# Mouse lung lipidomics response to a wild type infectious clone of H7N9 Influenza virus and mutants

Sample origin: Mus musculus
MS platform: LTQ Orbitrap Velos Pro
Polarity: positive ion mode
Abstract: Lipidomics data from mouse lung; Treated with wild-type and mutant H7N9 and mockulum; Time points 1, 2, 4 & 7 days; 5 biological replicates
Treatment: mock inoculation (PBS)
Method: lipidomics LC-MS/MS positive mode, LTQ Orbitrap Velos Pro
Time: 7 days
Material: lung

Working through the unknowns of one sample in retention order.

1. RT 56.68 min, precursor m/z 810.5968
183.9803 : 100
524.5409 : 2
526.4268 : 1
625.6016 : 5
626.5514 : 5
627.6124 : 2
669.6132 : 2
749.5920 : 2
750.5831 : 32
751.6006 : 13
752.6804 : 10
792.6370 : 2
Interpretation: Tentative composition C46H85NO8P+.

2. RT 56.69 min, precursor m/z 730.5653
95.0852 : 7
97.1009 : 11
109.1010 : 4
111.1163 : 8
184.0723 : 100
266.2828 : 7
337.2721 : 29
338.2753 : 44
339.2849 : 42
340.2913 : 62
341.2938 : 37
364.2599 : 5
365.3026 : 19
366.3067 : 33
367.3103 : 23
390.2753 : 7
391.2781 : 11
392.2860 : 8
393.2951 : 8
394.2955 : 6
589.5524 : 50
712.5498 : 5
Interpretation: Low-mass fragments fit 111.1163 C8H15+, 97.1009 C7H13+, 95.0852 C7H11+. No confident formula. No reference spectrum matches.

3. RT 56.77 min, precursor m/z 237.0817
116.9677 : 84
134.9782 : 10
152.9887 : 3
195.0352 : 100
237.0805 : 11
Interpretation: Probably not a sample metabolite as such: calcium adduct ion, CaC8H21O3S+. (p = 0.93)

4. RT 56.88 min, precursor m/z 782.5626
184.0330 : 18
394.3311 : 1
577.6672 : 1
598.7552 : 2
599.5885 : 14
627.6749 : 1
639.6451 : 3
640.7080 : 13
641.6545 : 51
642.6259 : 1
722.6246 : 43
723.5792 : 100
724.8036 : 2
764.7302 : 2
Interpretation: Tentative composition C42H82NNaO8P+.

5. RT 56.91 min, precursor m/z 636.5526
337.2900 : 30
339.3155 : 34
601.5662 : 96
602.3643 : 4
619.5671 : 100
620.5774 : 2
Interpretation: Reads as inorganic or metal-containing ion. (p = 0.80)

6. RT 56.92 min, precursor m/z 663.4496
439.2016 : 14 = C26H32O4P+
495.2637 : 100 = C30H40O4P+ loss of C12H24
551.3259 : 64 = C34H48O4P+ loss of C8H16
607.3884 : 15 = C38H56O4P+ loss of C4H8
663.4475 : 1 = C42H64O4P+ precursor
Interpretation: [M+H]+ of C42H63O4P, probably Tris(2,4-di-tert-butylphenyl)phosphate, CC(C)(C)c1ccc(OP(=O)(Oc2ccc(C(C)(C)C)cc2C(C)(C)C)Oc2ccc(C(C)(C)C)cc2C(C)(C)C)c(C(C)(C)C)c1. Class: Organic phosphoric acids and derivatives. (p = 0.80).
Structure candidates for C42H63O4P [M+H]+, most likely first: Tris(2,4-di-tert-butylphenyl)phosphate, CC(C)(C)c1ccc(OP(=O)(Oc2ccc(C(C)(C)C)cc2C(C)(C)C)Oc2ccc(C(C)(C)C)cc2C(C)(C)C)c(C(C)(C)C)c1 (80%); tris(3,5-ditert-butylphenyl) phosphate, CC(C)(C)c1cc(OP(=O)(Oc2cc(C(C)(C)C)cc(C(C)(C)C)c2)Oc2cc(C(C)(C)C)cc(C(C)(C)C)c2)cc(C(C)(C)C)c1 (4%); not listed (16%)

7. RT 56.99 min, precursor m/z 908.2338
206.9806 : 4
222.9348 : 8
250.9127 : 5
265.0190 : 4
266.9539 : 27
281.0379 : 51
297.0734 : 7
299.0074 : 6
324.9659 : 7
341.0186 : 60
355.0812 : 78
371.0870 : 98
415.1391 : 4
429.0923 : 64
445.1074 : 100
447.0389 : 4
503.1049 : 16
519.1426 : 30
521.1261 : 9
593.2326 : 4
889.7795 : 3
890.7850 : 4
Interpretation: Reads as siloxane background ion. This scan alone may not settle the call. (p = 0.93)

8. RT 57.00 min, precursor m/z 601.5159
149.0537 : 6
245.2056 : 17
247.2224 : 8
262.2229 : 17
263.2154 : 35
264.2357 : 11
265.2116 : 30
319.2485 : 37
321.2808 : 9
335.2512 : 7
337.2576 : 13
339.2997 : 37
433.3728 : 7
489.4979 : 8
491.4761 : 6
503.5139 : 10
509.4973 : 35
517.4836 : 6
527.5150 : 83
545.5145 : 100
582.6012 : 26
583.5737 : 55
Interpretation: Tentative composition C39H69O4+. This scan alone may not settle the call. Much of the strong signal is not assigned to this ion.

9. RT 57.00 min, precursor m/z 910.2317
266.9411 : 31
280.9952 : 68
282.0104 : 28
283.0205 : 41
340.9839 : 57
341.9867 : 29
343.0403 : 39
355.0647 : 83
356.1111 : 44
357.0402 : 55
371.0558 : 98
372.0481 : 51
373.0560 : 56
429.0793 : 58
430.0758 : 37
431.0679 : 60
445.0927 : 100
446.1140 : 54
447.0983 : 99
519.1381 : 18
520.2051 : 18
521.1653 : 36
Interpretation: Reads as siloxane background ion. This scan alone may not settle the call. (p = 0.93)

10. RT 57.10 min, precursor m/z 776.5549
184.0607 : 14 = C8H10NO4+
185.0540 : 3
294.3344 : 3
385.3030 : 35
385.9978 : 3
387.2616 : 1
390.3469 : 3
392.3263 : 100 = C21H47NO3P+
393.0535 : 6
634.6459 : 2
635.6713 : 6
651.6372 : 2
652.6512 : 3
653.6975 : 2
677.6302 : 1
678.6315 : 1
732.6193 : 12
733.6127 : 16
758.6265 : 17
Interpretation: Ion formula C45H79NO7P+; adduct and structure open. Class: Glycerophospholipids. This scan alone may not settle the call. (p = 0.97)

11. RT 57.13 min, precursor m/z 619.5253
95.0853 : 48 = C7H11+
97.1009 : 28 = C7H13+
109.1009 : 40 = C8H13+
111.1164 : 17 = C8H15+
121.1007 : 28 = C9H13+
123.1163 : 24 = C9H15+
133.1006 : 16 = C10H13+
135.1163 : 23 = C10H15+
137.1318 : 15 = C10H17+
147.1162 : 13 = C11H15+
149.1317 : 15 = C11H17+
151.1475 : 10 = C11H19+
161.1317 : 10 = C12H17+
163.1474 : 14 = C12H19+
175.1474 : 10 = C13H19+
263.2352 : 10 = C18H31O+
337.2719 : 10 = C21H37O3+
509.4693 : 12 = C36H61O+ loss of C3H10O4
527.4800 : 81 = C36H63O2+ loss of C3H8O3
545.4908 : 77 = C36H65O3+ loss of C3H6O2
601.5161 : 52 = C39H69O4+ loss of H2O
619.5260 : 100 = C39H71O5+ precursor
Interpretation: Tentative composition C39H71O5+.

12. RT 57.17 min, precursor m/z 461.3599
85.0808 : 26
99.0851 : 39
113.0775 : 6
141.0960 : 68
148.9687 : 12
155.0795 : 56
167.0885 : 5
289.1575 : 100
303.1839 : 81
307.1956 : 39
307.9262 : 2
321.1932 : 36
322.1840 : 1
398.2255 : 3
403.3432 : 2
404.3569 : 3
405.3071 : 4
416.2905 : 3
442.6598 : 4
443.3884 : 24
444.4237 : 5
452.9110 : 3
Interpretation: Tentative composition C29H49O4+. This scan alone may not settle the call. Much of the strong signal is not assigned to this ion.

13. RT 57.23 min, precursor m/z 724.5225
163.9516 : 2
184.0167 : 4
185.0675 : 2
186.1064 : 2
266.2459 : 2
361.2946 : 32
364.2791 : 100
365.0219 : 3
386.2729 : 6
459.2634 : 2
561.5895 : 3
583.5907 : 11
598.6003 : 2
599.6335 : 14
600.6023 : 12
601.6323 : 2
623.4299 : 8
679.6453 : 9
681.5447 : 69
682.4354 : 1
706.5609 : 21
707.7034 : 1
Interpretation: Ion formula C39H76NNaO7P+; adduct and structure open. This scan alone may not settle the call.

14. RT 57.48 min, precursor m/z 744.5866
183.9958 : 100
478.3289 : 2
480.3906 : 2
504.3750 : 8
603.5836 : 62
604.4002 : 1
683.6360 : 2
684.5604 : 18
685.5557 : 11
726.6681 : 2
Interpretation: Tentative composition C42H83NO7P+. This scan alone may not settle the call.

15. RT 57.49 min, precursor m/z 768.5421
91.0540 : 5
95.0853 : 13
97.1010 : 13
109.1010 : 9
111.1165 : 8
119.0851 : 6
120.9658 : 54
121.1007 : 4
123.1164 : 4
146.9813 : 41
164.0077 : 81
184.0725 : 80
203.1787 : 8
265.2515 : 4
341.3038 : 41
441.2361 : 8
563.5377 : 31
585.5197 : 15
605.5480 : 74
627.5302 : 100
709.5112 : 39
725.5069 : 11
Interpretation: Low-mass fragments fit 119.0851 C9H11+, 111.1165 C8H15+, 109.1010 C8H13+, 97.1010 C7H13+, 95.0853 C7H11+. No confident formula. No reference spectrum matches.
